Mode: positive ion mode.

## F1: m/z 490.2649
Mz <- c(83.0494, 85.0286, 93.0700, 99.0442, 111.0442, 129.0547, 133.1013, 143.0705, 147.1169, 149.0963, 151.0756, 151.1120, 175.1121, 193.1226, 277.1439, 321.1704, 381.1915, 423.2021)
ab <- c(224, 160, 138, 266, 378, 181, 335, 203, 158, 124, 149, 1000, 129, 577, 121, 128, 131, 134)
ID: Tentative composition C23H40NO10+. Retention time: 8.4 min.
Peak formulas, by exact mass: 83.0494 C5H7O+ | 85.0286 C4H5O2+ | 93.0700 C7H9+ | 99.0442 C5H7O2+ | 111.0442 C6H7O2+ | 129.0547 C6H9O3+ | 143.0705 C7H11O3+ | 147.1169 C11H15+ | 149.0963 C10H13O+ | 151.0756 C9H11O2+ | 151.1120 C10H15O+ | 175.1121 C12H15O+ | 193.1226 C12H17O2+ | 381.1915 C20H29O7+ | 423.2021 C22H31O8+ (loss of CH9NO2)

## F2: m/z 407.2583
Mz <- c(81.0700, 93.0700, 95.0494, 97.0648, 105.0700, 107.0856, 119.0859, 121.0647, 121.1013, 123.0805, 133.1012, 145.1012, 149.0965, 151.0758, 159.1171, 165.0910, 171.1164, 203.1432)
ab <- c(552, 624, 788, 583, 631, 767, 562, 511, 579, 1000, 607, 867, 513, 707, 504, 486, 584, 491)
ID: Tentative composition C27H35O3+. Retention time: 7.7 min.
Peak formulas, by exact mass: 81.0700 C6H9+ | 93.0700 C7H9+ | 95.0494 C6H7O+ | 97.0648 C6H9O+ | 105.0700 C8H9+ | 107.0856 C8H11+ | 119.0859 C9H11+ | 121.0647 C8H9O+ | 145.1012 C11H13+ | 149.0965 C10H13O+ | 151.0758 C9H11O2+ | 159.1171 C12H15+ | 165.0910 C10H13O2+ | 171.1164 C13H15+ | 203.1432 C14H19O+

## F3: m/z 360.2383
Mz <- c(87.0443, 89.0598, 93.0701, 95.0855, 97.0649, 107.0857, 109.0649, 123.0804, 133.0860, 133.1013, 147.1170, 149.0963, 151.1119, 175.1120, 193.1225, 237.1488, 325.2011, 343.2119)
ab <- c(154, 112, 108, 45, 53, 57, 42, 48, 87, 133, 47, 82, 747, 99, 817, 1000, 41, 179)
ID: Tentative composition C18H34NO6+. Retention time: 7.4 min.
Peak formulas, by exact mass: 87.0443 C4H7O2+ | 89.0598 C4H9O2+ | 93.0701 C7H9+ | 95.0855 C7H11+ | 97.0649 C6H9O+ | 107.0857 C8H11+ | 109.0649 C7H9O+ | 147.1170 C11H15+ | 149.0963 C10H13O+ | 151.1119 C10H15O+ | 175.1120 C12H15O+ | 193.1225 C12H17O2+ | 325.2011 C18H29O5+ (loss of H2O + NH3) | 343.2119 C18H31O6+ (loss of NH3)

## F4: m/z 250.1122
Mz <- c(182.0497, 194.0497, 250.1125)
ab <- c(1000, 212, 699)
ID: [M+H]+ of C11H15N5S; best candidate, uncertain: N-(3-methylbut-2-enyl)-2-methylsulfanyl-7H-purin-6-amine, CSc1nc(NCC=C(C)C)c2[nH]cnc2n1. Retention time: 7.0 min.
Peak formulas, by exact mass: 182.0497 C6H8N5S+ (loss of C5H8) | 194.0497 C7H8N5S+ (loss of C4H8) | 250.1125 precursor
Ranked candidates for C11H15N5S [M+H]+: N-(3-methylbut-2-enyl)-2-methylsulfanyl-7H-purin-6-amine, CSc1nc(NCC=C(C)C)c2[nH]cnc2n1: 0.60 | something else: 0.40

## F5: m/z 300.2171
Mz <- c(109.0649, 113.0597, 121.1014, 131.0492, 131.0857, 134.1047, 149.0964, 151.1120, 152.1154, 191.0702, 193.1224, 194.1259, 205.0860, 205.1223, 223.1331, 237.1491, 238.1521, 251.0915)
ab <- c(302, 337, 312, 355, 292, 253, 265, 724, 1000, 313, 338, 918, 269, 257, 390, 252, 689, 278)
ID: Small ions: 151.1120 C10H15O+, 113.0597 C6H9O2+, 109.0649 C7H9O+. No confident formula. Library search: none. Retention time: 7.2 min.

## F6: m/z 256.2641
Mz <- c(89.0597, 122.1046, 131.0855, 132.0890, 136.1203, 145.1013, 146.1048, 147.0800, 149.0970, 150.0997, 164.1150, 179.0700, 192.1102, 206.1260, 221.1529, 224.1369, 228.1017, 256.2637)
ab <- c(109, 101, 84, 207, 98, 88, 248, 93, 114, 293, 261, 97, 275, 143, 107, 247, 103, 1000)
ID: No confident formula. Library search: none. Retention time: 8.1 min.

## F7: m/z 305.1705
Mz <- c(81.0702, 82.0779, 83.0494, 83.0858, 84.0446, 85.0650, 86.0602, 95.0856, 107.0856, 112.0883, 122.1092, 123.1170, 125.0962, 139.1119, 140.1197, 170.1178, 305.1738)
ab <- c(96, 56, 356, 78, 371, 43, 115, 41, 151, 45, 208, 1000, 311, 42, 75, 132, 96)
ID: Ranked ion formulas (unconfirmed): C13H25N2O6+, score 0.89. The first would be C13H24N2O6 as [M+H]+. Under C13H25N2O6+: assigned ions: 170.1178 C9H16NO2+, 139.1119 C9H15O+, 125.0962 C8H13O+, 123.1170 C9H15+, 107.0856 C8H11+, 95.0856 C7H11+, 86.0602 C4H8NO+, 85.0650 C5H9O+, 84.0446 C4H6NO+, 83.0858 C6H11+, 83.0494 C5H7O+, 81.0702 C6H9+. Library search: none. Retention time: 8.3 min.

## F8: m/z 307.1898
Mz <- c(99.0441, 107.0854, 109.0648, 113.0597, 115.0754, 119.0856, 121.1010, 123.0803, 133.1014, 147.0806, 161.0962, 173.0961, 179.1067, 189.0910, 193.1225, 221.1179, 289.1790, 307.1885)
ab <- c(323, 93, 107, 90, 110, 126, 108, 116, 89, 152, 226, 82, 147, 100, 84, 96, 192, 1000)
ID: Neutral losses: H2O to 289.1790. Small ions: 119.0856 C9H11+, 115.0754 C6H11O2+, 113.0597 C6H9O2+, 109.0648 C7H9O+, 107.0854 C8H11+, 99.0441 C5H7O2+. No confident formula. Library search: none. Retention time: 7.9 min.

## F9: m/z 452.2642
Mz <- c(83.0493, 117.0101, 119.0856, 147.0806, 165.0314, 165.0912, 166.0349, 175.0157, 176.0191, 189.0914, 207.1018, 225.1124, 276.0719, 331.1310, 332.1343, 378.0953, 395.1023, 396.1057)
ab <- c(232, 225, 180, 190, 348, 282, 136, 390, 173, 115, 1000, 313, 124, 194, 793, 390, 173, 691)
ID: Likely formula C24H34O7 ([M+NH4]+, ion C24H38NO7+). Much of the strong signal is not assigned to this ion. Retention time: 8.4 min.

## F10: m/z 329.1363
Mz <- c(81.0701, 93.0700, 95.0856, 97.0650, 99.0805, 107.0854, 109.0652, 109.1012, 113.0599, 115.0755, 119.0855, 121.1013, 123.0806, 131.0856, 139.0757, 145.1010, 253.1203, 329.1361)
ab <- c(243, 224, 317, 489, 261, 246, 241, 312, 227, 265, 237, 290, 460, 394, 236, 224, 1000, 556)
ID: Likely formula C17H22O5 ([M+Na]+, ion C17H22NaO5+). Retention time: 8.0 min.
Peak formulas, by exact mass: 81.0701 C6H9+ | 93.0700 C7H9+ | 95.0856 C7H11+ | 97.0650 C6H9O+ | 99.0805 C6H11O+ | 107.0854 C8H11+ | 109.0652 C7H9O+ | 109.1012 C8H13+ | 113.0599 C6H9O2+ | 115.0755 C6H11O2+ | 119.0855 C9H11+ | 139.0757 C8H11O2+ | 145.1010 C11H13+ | 253.1203 C15H18NaO2+ (loss of C2H4O3) | 329.1361 precursor

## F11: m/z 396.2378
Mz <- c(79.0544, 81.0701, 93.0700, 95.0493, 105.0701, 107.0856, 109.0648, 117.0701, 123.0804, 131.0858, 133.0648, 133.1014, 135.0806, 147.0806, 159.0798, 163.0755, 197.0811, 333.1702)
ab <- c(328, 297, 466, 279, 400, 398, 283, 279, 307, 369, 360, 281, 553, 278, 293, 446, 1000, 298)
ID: Tentative composition C21H34NO6+. Retention time: 8.1 min.
Peak formulas, by exact mass: 79.0544 C6H7+ | 81.0701 C6H9+ | 93.0700 C7H9+ | 95.0493 C6H7O+ | 105.0701 C8H9+ | 107.0856 C8H11+ | 109.0648 C7H9O+ | 117.0701 C9H9+ | 133.0648 C9H9O+ | 135.0806 C9H11O+ | 147.0806 C10H11O+ | 159.0798 C11H11O+ | 163.0755 C10H11O2+ | 197.0811 C10H13O4+ | 333.1702 C19H25O5+ (loss of C2H9NO)

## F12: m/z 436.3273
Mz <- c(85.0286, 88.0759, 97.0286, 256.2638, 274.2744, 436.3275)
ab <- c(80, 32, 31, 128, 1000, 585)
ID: Likely formula C22H45NO7 ([M+H]+, ion C22H46NO7+). Retention time: 7.3 min.
Peak formulas, by exact mass: 85.0286 C4H5O2+ | 256.2638 C16H34NO+ | 274.2744 C16H36NO2+ | 436.3275 precursor

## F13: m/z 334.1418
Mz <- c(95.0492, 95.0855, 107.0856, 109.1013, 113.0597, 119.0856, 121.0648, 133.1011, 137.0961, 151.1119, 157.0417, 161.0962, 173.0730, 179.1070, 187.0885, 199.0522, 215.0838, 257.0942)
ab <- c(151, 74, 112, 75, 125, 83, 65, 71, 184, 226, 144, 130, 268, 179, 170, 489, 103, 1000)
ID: Tentative composition C15H25ClNO5+. Retention time: 7.9 min.
Peak formulas, by exact mass: 95.0492 C6H7O+ | 95.0855 C7H11+ | 107.0856 C8H11+ | 109.1013 C8H13+ | 113.0597 C6H9O2+ | 119.0856 C9H11+ | 121.0648 C8H9O+ | 137.0961 C9H13O+ | 151.1119 C10H15O+ | 157.0417 C8H10ClO+ | 161.0962 C11H13O+ | 173.0730 C9H14ClO+ | 179.1070 C11H15O2+ | 187.0885 C10H16ClO+ | 199.0522 C10H12ClO2+ | 215.0838 C11H16ClO2+ | 257.0942 C13H18ClO3+ (loss of C2H7NO2)

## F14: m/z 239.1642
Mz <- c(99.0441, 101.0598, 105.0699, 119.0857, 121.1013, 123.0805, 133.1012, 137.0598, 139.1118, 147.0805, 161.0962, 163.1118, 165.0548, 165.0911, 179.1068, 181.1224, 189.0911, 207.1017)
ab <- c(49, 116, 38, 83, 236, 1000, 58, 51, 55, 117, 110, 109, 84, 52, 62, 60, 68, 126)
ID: Likely formula C14H22O3 ([M+H]+, ion C14H23O3+). Retention time: 7.1 min.
Peak formulas, by exact mass: 99.0441 C5H7O2+ | 101.0598 C5H9O2+ | 119.0857 C9H11+ | 137.0598 C8H9O2+ | 139.1118 C9H15O+ | 161.0962 C11H13O+ (loss of C3H10O2) | 163.1118 C11H15O+ (loss of C3H8O2) | 165.0911 C10H13O2+ (loss of C4H10O) | 179.1068 C11H15O2+ (loss of C3H8O) | 181.1224 C11H17O2+ (loss of C3H6O)

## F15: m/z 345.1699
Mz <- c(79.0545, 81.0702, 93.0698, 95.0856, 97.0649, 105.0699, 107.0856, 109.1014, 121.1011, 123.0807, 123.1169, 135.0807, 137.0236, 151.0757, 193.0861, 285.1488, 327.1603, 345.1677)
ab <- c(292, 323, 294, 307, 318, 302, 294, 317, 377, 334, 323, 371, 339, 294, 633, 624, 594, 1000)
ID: Neutral losses: H2O to 327.1603, C2H4O2 to 285.1488. Small ions: 151.0757 C9H11O2+, 135.0807 C9H11O+, 123.1169 C9H15+, 109.1014 C8H13+, 107.0856 C8H11+, 105.0699 C8H9+, 97.0649 C6H9O+, 95.0856 C7H11+, 93.0698 C7H9+, 81.0702 C6H9+, 79.0545 C6H7+. No confident formula. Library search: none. Retention time: 8.0 min.

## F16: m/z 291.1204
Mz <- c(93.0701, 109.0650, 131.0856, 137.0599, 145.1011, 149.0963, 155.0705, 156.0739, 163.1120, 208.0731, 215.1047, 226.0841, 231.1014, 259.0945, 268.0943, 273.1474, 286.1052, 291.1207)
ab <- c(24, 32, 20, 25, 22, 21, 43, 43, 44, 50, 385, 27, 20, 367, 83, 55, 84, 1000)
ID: Tentative composition C14H20NaO5+. Retention time: 7.0 min.
Peak formulas, by exact mass: 93.0701 C7H9+ | 109.0650 C7H9O+ | 137.0599 C8H9O2+ | 145.1011 C11H13+ | 149.0963 C10H13O+ | 155.0705 C8H11O3+ | 163.1120 C11H15O+ | 208.0731 C11H12O4+• | 215.1047 C12H16NaO2+ (loss of C2H4O3) | 231.1014 C14H15O3+ (loss of H5NaO2) | 259.0945 C13H16NaO4+ (loss of CH4O) | 291.1207 precursor

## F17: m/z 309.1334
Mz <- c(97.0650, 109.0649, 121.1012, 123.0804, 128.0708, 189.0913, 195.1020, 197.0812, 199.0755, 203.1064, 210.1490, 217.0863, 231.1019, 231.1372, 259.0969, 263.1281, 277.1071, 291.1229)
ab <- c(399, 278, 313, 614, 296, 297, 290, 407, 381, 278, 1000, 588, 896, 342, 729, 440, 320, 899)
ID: Likely formula C16H20O6 ([M+H]+, ion C16H21O6+). Retention time: 7.7 min.
Peak formulas, by exact mass: 97.0650 C6H9O+ | 109.0649 C7H9O+ | 189.0913 C12H13O2+ | 195.1020 C11H15O3+ | 197.0812 C10H13O4+ | 199.0755 C13H11O2+ | 203.1064 C13H15O2+ | 217.0863 C13H13O3+ (loss of C3H8O3) | 231.1019 C14H15O3+ (loss of C2H6O3) | 259.0969 C15H15O4+ (loss of CH6O2) | 263.1281 C15H19O4+ (loss of CH2O2) | 277.1071 C15H17O5+ (loss of CH4O) | 291.1229 C16H19O5+ (loss of H2O)
Ranked candidates for C16H20O6 [M+H]+: COC1=C(OC)C(=O)C(CC=C(C)CCC(=O)O)=C(C)C1=O: 0.10 | COC1=C(OC)C(=O)C(CCC2(C)CCC(=O)O2)=C(C)C1=O: 0.07 | COCC12C(=O)C(OC)=CC(=O)C1CC=C(C)C2CC(=O)O: 0.05 | something else: 0.78

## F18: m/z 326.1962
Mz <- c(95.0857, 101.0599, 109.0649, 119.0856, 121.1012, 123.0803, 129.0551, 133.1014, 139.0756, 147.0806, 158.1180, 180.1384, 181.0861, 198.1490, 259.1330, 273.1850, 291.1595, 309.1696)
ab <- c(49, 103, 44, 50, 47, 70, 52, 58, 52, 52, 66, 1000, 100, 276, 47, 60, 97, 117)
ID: Tentative composition C17H28NO5+. Retention time: 8.1 min.
Peak formulas, by exact mass: 95.0857 C7H11+ | 101.0599 C5H9O2+ | 109.0649 C7H9O+ | 119.0856 C9H11+ | 129.0551 C6H9O3+ | 139.0756 C8H11O2+ | 147.0806 C10H11O+ | 158.1180 C8H16NO2+ | 180.1384 C11H18NO+ | 181.0861 C10H13O3+ | 198.1490 C11H20NO2+ | 259.1330 C16H19O3+ (loss of CH9NO2) | 291.1595 C17H23O4+ (loss of H2O + NH3) | 309.1696 C17H25O5+ (loss of NH3)

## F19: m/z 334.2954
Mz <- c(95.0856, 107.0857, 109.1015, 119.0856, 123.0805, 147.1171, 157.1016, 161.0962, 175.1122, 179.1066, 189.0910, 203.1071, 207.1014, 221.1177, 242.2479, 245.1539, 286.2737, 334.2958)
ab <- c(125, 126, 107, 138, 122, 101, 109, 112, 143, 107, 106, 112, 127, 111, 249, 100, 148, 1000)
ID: Tentative composition C18H40NO4+. Retention time: 8.3 min.
Peak formulas, by exact mass: 95.0856 C7H11+ | 107.0857 C8H11+ | 109.1015 C8H13+ | 119.0856 C9H11+ | 147.1171 C11H15+ | 242.2479 C15H32NO+ (loss of C3H8O3) | 286.2737 C17H36NO2+ (loss of CH4O2) | 334.2958 precursor

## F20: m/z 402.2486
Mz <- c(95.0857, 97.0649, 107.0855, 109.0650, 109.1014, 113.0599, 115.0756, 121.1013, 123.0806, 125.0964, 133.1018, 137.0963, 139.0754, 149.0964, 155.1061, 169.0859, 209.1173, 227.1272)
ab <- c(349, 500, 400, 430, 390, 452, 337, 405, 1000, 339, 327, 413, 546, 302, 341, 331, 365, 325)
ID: Tentative composition C20H36NO7+. Retention time: 7.2 min.
Peak formulas, by exact mass: 95.0857 C7H11+ | 97.0649 C6H9O+ | 107.0855 C8H11+ | 109.0650 C7H9O+ | 109.1014 C8H13+ | 113.0599 C6H9O2+ | 115.0756 C6H11O2+ | 125.0964 C8H13O+ | 137.0963 C9H13O+ | 139.0754 C8H11O2+ | 149.0964 C10H13O+ | 155.1061 C9H15O2+ | 169.0859 C9H13O3+ | 209.1173 C12H17O3+ | 227.1272 C12H19O4+

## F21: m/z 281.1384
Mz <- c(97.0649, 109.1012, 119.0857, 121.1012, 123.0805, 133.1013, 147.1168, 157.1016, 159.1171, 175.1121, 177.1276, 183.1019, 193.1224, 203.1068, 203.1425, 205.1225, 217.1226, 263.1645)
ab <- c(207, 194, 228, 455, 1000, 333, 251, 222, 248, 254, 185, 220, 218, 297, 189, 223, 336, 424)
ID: Likely formula C15H20O5 ([M+H]+, ion C15H21O5+). Retention time: 7.7 min.
Peak formulas, by exact mass: 97.0649 C6H9O+ | 109.1012 C8H13+ | 119.0857 C9H11+ | 147.1168 C11H15+ | 157.1016 C12H13+ | 159.1171 C12H15+ | 175.1121 C12H15O+ | 177.1276 C12H17O+ | 183.1019 C10H15O3+ (loss of C5H6O2) | 193.1224 C12H17O2+ (loss of C3H4O3) | 203.1068 C13H15O2+ (loss of C2H6O3) | 203.1425 C14H19O+ (loss of CH2O4) | 205.1225 C13H17O2+ (loss of C2H4O3) | 217.1226 C14H17O2+ (loss of CH2O2 + H2O)

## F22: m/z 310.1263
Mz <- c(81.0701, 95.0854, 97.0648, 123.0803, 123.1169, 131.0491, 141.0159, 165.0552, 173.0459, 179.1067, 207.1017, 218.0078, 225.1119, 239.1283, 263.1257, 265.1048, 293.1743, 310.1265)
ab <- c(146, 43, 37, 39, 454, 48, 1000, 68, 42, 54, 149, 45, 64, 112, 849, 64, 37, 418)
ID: Tentative composition C13H21NNaO6+. Retention time: 8.3 min.
Peak formulas, by exact mass: 81.0701 C6H9+ | 95.0854 C7H11+ | 123.1169 C9H15+ | 131.0491 C9H7O+ | 141.0159 C4H6NaO4+ | 165.0552 C9H9O3+ | 179.1067 C11H15O2+ | 207.1017 C12H15O3+ | 225.1119 C12H17O4+ (loss of CH4NNaO2) | 239.1283 C13H19O4+ (loss of H2NNaO2) | 265.1048 C12H18NaO5+ (loss of CH3NO) | 310.1265 precursor

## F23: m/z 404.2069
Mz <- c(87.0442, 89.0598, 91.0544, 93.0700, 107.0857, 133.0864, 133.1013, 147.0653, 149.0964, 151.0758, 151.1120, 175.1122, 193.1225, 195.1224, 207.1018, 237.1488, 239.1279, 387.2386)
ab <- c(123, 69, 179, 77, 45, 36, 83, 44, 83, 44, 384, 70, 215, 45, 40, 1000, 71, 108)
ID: Likely formula C22H26O6 ([M+NH4]+, ion C22H30NO6+). This scan alone may not settle the call. Retention time: 7.5 min.
Peak formulas, by exact mass: 87.0442 C4H7O2+ | 91.0544 C7H7+ | 93.0700 C7H9+ | 107.0857 C8H11+ | 147.0653 C6H11O4+ | 149.0964 C10H13O+ | 151.0758 C9H11O2+ | 151.1120 C10H15O+ | 175.1122 C12H15O+ | 193.1225 C12H17O2+ | 195.1224 C8H19O5+ | 237.1488 C14H21O3+ | 239.1279 C13H19O4+

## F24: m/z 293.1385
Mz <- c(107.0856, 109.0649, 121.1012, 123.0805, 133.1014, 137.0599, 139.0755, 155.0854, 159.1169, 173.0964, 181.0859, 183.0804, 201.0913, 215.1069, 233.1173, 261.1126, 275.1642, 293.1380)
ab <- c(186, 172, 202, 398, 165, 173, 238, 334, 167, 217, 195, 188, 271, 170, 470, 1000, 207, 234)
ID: Likely formula C16H20O5 ([M+H]+, ion C16H21O5+). Retention time: 8.0 min.
Peak formulas, by exact mass: 107.0856 C8H11+ | 109.0649 C7H9O+ | 137.0599 C8H9O2+ | 139.0755 C8H11O2+ | 155.0854 C12H11+ | 159.1169 C12H15+ | 173.0964 C12H13O+ | 181.0859 C10H13O3+ | 183.0804 C13H11O+ | 201.0913 C13H13O2+ (loss of C3H8O3) | 215.1069 C14H15O2+ (loss of C2H6O3) | 233.1173 C14H17O3+ (loss of C2H4O2) | 261.1126 C15H17O4+ (loss of CH4O) | 293.1380 precursor
Ranked candidates for C16H20O5 [M+H]+: COC(=O)C1=C(C(=O)OC)C23CCCCC2CC1C(=O)C3: 0.07 | Methoxyamericanolide A, COC12CC(C)C34OC3CC3(C)OC34CC1=C(C)C(=O)O2: 0.06 | COC(=O)C1C(C(=O)OC)C2C3CC(C4CC5OC5C43)C12: 0.05 | something else: 0.82

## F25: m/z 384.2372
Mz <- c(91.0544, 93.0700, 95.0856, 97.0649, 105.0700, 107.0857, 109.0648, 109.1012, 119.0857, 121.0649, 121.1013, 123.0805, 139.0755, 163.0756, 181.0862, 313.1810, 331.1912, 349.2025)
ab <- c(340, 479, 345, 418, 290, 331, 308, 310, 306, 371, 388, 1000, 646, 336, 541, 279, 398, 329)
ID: Likely formula C20H30O6 ([M+NH4]+, ion C20H34NO6+). This scan alone may not settle the call. Retention time: 8.1 min.
Peak formulas, by exact mass: 91.0544 C7H7+ | 93.0700 C7H9+ | 95.0856 C7H11+ | 97.0649 C6H9O+ | 105.0700 C8H9+ | 107.0857 C8H11+ | 109.0648 C7H9O+ | 109.1012 C8H13+ | 119.0857 C9H11+ | 121.0649 C8H9O+ | 139.0755 C8H11O2+ | 163.0756 C10H11O2+ | 181.0862 C10H13O3+ | 313.1810 C20H25O3+ (loss of H9NO3) | 331.1912 C20H27O4+ (loss of 2 H2O + NH3)

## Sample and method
Source: Pseudo-nitzschia cuspidata
Mass spectrometer: Q Exactive
Study design: Cultures of the diatom Pseudo-nitzschia cuspidata treated with jasmonic acid were analysed by LC-MS on a Q Exactive, alongside domoic acid and related standards, blanks and QC runs.
Run details: method: Q Exactive; treatment: jasmonic acid
Title: 220420 PcuspJA EnvMetabOrbi
